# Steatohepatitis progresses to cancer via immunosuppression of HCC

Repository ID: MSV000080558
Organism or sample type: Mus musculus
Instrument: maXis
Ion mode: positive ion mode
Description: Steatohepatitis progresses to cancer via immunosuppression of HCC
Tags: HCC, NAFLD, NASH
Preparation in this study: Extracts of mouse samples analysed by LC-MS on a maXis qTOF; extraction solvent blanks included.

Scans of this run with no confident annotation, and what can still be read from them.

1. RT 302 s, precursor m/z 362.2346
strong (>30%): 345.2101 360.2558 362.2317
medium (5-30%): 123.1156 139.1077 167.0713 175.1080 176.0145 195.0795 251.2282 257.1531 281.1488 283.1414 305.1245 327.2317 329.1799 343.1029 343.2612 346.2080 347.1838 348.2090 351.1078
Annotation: Mass differences fit NH3 to 345.2101.

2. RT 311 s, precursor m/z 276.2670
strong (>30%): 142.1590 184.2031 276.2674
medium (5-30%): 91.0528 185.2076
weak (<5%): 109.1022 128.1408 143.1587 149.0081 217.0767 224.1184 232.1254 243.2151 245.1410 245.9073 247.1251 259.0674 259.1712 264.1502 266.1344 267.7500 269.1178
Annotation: Ranked ion formulas (unconfirmed): C19H34N+ (score 0.53, explains 36%). If C19H34N+: fragment formulas: 184.2031 C12H26N+, 142.1590 C9H20N+, 109.1022 C8H13+, 91.0528 C7H7+.

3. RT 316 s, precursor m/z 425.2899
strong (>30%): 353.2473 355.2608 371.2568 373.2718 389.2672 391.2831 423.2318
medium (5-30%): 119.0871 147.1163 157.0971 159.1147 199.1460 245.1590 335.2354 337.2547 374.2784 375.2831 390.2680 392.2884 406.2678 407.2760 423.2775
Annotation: Ion C24H41O6+, likely [M+H]+ of C24H40O6; structure open.

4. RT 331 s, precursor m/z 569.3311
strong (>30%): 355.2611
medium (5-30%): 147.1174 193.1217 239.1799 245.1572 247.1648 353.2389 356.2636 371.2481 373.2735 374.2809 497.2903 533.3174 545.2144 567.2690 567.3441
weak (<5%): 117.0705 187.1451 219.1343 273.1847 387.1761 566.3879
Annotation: Ion C30H49O10+, likely [M+H]+ of C30H48O10; structure open. Class: Steroids and steroid derivatives. (p = 0.72).
Peaks: 117.0705 = C9H9+ | 147.1174 = C11H15+ | 187.1451 = C14H19+ | 193.1217 = C12H17O2+ | 219.1343 = C14H19O2+ | 239.1799 = C18H23+ | 273.1847 = C18H25O2+ | 355.2611 = C24H35O2+ | 373.2735 = C24H37O3+ | 497.2903 = C30H41O6+ loss of H8O4

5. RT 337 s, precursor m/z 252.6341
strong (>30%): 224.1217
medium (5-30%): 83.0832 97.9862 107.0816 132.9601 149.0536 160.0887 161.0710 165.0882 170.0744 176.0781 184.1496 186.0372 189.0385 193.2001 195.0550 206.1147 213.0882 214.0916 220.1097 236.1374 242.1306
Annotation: No confident match or formula.

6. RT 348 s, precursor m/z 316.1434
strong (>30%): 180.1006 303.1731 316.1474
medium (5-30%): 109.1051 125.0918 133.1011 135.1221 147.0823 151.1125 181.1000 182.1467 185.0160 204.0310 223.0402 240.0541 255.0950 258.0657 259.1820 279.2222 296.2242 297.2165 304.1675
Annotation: Fragments with one fitting formula: 151.1125 C10H15O+.

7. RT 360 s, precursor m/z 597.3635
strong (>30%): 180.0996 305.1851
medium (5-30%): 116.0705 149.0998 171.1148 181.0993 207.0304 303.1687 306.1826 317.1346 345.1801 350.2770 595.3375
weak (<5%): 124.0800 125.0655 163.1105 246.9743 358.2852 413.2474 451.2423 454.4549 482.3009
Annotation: Tentatively Stercobilinogen, CCC1C(=O)NC(Cc2[nH]c(Cc3[nH]c(CC4NC(=O)C(C)C4CC)c(C)c3CCC(=O)O)c(CCC(=O)O)c2C)C1C (C33H48N4O6, [M+H]+). Class: Tetrapyrroles and derivatives. (p = 0.50).
Chance of each structure for C33H48N4O6 [M+H]+: Stercobilinogen, CCC1C(=O)NC(Cc2[nH]c(Cc3[nH]c(CC4NC(=O)C(C)C4CC)c(C)c3CCC(=O)O)c(CCC(=O)O)c2C)C1C, p=0.50 | none of these, p=0.50
Peaks: 116.0705 = C5H10NO2+ | 163.1105 = C11H15O+ | 171.1148 = C13H15+ | 181.0993 = C14H13+ | 303.1687 = C17H23N2O3+ | 350.2770 = C20H36N3O2+ | 358.2852 = C22H36N3O+ | 451.2423 = C28H35O5+ | 482.3009 = C28H40N3O4+

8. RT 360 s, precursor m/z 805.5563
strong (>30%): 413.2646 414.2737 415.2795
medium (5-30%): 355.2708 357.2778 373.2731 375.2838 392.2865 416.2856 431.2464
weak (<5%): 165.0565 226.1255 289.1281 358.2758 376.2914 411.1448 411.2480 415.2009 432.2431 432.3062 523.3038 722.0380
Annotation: Ion formula probably C48H78NaO8+. (p = 0.64).
Chance of each structure for C48H78O8 [M+Na]+: CC(CCC(=O)OC1CCC2(C)C(C1)CC(O)C1C2CC(O)C2(C)C(C(C)CCC(=O)O)CCC12)C1CCC2C3CCC4CC(O)CCC4(C)C3CC(O)C12C, p=0.12 | CC(CCC(=O)OC1CCC2(C)C(C1)CC(O)C1C2CC(O)C2(C)C(C(C)CCC(=O)O)CCC12)C1CCC2C3C(O)CC4CC(O)CCC4(C)C3CCC12C, p=0.11 | none of these, p=0.77

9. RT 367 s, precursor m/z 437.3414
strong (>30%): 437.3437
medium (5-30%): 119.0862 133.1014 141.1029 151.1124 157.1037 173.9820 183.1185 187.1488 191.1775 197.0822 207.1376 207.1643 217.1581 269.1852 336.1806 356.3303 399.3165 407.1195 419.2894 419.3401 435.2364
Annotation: Ion formula probably C30H45O2+. Another ion of the same compound would help confirm this.

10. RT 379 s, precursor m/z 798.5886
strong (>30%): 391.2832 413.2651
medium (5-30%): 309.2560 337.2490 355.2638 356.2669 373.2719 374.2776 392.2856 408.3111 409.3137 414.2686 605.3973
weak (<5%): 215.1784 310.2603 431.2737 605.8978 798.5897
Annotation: Ion formula probably C48H80NO8+. Another ion of the same compound would help confirm this. (p = 0.68).
Peaks: 309.2560 = C23H33+ | 337.2490 = C24H33O+ | 355.2638 = C24H35O2+ | 373.2719 = C24H37O3+ | 391.2832 = C24H39O4+ | 408.3111 = C24H42NO4+ | 413.2651 = C26H37O4+ | 605.3973 = C35H57O8+ | 798.5897 = C48H80NO8+ precursor

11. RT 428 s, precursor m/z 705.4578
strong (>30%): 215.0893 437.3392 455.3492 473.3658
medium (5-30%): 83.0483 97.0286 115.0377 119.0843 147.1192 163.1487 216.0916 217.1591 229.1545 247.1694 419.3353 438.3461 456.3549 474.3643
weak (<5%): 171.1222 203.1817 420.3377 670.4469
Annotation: Ion formula probably C40H65O10+. (p = 0.57).
Peaks: 83.0483 = C5H7O+ | 97.0286 = C5H5O2+ | 115.0377 = C5H7O3+ | 119.0843 = C9H11+ | 163.1487 = C12H19+ | 215.0893 = C10H15O5+ | 217.1591 = C15H21O+ | 247.1694 = C16H23O2+ | 419.3353 = C23H47O6+ | 437.3392 = C30H45O2+ | 455.3492 = C30H47O3+

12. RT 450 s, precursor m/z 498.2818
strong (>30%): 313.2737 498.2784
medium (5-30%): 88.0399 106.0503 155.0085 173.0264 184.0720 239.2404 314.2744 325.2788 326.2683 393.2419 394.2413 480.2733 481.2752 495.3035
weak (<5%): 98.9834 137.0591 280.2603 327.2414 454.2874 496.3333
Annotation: A weak lead: LPS 16:0, C22H44NO9P, [M+H]+. (p = 0.64).
Peaks: 88.0399 = C3H6NO2+ | 98.9834 = H4O4P+ | 106.0503 = C3H8NO3+ | 155.0085 = C3H8O5P+ | 184.0720 = C5H15NO4P+ | 313.2737 = C19H37O3+ | 326.2683 = C19H36NO3+ | 480.2733 = C22H43NO8P+ loss of H2O | 498.2784 = C22H45NO9P+ precursor

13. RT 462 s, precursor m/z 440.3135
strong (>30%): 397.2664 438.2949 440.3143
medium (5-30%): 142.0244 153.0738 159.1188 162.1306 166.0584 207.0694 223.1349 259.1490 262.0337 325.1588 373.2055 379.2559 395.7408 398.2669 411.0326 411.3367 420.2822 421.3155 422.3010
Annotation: Ion formula probably C28H42NO3+. This scan alone may not settle the call.

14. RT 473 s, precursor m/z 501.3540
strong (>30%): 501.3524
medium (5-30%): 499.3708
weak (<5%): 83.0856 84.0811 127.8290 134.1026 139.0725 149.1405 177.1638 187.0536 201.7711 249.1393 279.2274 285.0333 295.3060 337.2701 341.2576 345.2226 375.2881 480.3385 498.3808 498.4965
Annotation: Fragments with one fitting formula: 149.1405 C5H17N4O+, 84.0811 C5H10N+, 83.0856 C6H11+.

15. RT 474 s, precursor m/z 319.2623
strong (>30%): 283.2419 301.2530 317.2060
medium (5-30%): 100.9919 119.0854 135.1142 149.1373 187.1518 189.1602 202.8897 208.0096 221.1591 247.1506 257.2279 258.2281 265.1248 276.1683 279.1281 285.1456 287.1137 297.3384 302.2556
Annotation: Composition C21H35O2+; not identified further. Much of the strong signal is not assigned to this ion.

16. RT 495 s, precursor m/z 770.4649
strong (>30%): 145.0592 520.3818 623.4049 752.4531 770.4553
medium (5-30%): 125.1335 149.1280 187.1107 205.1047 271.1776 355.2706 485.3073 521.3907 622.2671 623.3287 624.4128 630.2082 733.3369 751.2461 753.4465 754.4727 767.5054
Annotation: Mass differences fit H2O to 752.4531, C6H10O4 to 624.4128. Fragments with one fitting formula: 125.1335 C9H17+.

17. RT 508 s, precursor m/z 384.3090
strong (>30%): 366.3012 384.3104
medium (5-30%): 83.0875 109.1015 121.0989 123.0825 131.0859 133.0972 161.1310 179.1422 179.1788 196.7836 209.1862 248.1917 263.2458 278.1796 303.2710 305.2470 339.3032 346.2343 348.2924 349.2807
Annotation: Ion formula probably C22H42NO4+.

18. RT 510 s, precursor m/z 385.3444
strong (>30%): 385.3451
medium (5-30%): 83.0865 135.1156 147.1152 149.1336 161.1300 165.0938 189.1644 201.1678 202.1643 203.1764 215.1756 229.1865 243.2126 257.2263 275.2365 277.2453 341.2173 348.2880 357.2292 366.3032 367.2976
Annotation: Ion formula probably C27H45O+.

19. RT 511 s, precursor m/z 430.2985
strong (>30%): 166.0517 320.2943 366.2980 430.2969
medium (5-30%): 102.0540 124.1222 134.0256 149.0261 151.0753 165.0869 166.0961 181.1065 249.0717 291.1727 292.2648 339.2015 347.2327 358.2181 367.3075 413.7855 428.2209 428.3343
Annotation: Ion formula probably C23H44NO4S+. This scan alone may not settle the call. (p = 0.81).
Peaks: 102.0540 = C4H8NO2+ | 134.0256 = C4H8NO2S+ | 149.0261 = C5H9O3S+ | 151.0753 = C9H11O2+ | 166.0517 = C5H12NO3S+ | 292.2648 = C19H34NO+ | 320.2943 = C21H38NO+ | 366.2980 = C22H40NO3+ loss of CH4OS | 430.2969 = C23H44NO4S+ precursor

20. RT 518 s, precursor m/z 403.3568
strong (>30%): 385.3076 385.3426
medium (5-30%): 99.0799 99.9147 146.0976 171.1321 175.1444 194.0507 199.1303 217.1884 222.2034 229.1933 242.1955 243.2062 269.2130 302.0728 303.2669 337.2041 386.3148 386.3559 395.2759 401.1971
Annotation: Ion formula probably C27H47O2+. Much of the strong signal is not assigned to this ion.

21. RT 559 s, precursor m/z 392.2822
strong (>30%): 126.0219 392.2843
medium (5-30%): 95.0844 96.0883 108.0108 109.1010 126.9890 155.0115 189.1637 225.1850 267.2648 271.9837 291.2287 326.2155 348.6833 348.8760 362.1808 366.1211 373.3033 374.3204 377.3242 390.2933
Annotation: Tentatively Tau-C18:0, CCCCCCCCCCCCCCCCCC(=O)NCCS(=O)(=O)O or a related isomer (C20H41NO4S, [M+H]+). Class: Fatty Acyls. (p = 0.60).
Chance of each structure for C20H41NO4S [M+H]+: Tau-C18:0, CCCCCCCCCCCCCCCCCC(=O)NCCS(=O)(=O)O, p=0.60 | none of these, p=0.40
Peaks: 95.0844 = C7H11+ | 108.0108 = C2H6NO2S+ | 109.1010 = C8H13+ | 126.0219 = C2H8NO3S+ | 189.1637 = C14H21+ | 225.1850 = C14H25O2+ | 267.2648 = C18H35O+ | 291.2287 = C19H31O2+ | 326.2155 = C18H32NO2S+ loss of C2H10O2 | 392.2843 = C20H42NO4S+ precursor

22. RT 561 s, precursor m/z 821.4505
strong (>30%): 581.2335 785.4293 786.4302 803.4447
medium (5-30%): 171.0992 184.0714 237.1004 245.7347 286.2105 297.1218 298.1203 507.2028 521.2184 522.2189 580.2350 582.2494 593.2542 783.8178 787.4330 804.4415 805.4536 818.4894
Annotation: Mass differences fit H2O to 803.4447, 2 H2O to 785.4293.
